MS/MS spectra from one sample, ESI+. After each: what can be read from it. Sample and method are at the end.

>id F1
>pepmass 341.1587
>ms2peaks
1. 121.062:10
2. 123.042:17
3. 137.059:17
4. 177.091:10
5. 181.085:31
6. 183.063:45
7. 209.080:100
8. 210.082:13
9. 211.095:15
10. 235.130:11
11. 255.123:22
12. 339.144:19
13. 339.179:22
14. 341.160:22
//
Tentative composition C15H26NaO7+. This spectrum alone may not be enough to confirm it. Estimated probability 0.61. RT = 13.0 min.
Peaks:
  121.062 = C6H10NaO+
  123.042 = C5H8NaO2+
  137.059 = C8H9O2+
  209.080 = C9H14NaO4+
  235.130 = C12H20NaO3+
  341.160 = C15H26NaO7+ (precursor)

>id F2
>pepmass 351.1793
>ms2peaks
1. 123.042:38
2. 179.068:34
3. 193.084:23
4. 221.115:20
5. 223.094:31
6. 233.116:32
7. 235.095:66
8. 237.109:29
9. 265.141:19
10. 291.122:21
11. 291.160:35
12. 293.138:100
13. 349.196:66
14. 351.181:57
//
Ion C17H28NaO6+, likely [M+Na]+ of C17H28O6; structure open. Estimated probability 0.80. RT = 13.1 min.
Peaks:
  123.042 = C5H8NaO2+
  235.095 = C11H16NaO4+
  291.122 = C14H20NaO5+
  291.160 = C17H23O4+
  351.181 = C17H28NaO6+ (precursor)

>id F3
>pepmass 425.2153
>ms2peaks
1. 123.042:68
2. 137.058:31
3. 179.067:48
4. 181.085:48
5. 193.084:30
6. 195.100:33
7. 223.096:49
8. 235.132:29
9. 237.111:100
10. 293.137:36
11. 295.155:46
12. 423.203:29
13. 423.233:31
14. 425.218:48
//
Ion C20H34NaO8+, likely [M+Na]+ of C20H34O8; structure open. A better scan would help confirm this. Estimated probability 0.86. RT = 13.1 min.
Peaks:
  123.042 = C5H8NaO2+
  179.067 = C8H12NaO3+
  293.137 = C14H22NaO5+
  425.218 = C20H34NaO8+ (precursor)

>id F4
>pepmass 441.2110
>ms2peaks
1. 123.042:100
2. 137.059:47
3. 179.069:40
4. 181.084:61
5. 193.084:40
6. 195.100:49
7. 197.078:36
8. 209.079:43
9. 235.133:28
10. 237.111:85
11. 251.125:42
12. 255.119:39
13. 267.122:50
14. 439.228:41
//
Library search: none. Formula candidates: C20H34NaO9+ 0.11. RT = 13.1 min

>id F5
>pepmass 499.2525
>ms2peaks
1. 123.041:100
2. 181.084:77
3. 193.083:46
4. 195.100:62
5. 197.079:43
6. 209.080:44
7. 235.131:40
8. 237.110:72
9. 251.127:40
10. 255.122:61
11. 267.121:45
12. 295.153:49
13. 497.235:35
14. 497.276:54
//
Tentative composition C23H40NaO10+. A better scan would help confirm this. Estimated probability 0.73. RT = 13.2 min.
Peaks:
  123.041 = C5H8NaO2+
  193.083 = C9H14NaO3+

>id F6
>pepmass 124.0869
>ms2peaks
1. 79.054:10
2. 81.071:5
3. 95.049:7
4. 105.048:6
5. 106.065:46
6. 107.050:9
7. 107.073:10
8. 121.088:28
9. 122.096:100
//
Tentative composition C6H10N3+. A better scan would help confirm this. Much of the strong signal is not assigned to this ion. RT = 13.2 min

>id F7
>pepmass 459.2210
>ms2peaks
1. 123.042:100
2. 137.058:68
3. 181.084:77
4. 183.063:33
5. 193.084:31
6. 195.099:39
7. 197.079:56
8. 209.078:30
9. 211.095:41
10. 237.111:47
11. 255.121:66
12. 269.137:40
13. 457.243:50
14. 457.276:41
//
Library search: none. No confident formula. RT = 13.2 min

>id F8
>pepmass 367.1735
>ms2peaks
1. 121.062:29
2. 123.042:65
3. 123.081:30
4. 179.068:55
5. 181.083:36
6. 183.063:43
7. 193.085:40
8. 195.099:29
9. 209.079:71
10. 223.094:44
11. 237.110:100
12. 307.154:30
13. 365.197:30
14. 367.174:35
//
Tentative composition C17H28NaO7+. This spectrum alone may not be enough to confirm it. Estimated probability 0.68. RT = 13.2 min.
Peaks:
  121.062 = C6H10NaO+
  123.042 = C5H8NaO2+
  179.068 = C8H12NaO3+
  181.083 = C8H14NaO3+
  183.063 = C7H12NaO4+
  367.174 = C17H28NaO7+ (precursor)

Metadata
Organism: Homo sapiens
Mass spectrometer: maXis
Preparation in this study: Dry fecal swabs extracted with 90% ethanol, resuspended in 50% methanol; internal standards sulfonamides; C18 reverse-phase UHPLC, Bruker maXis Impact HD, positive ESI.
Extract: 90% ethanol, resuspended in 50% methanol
Material: feces (swab extract)
Method: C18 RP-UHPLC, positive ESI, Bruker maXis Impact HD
Project: feeding study
MassIVE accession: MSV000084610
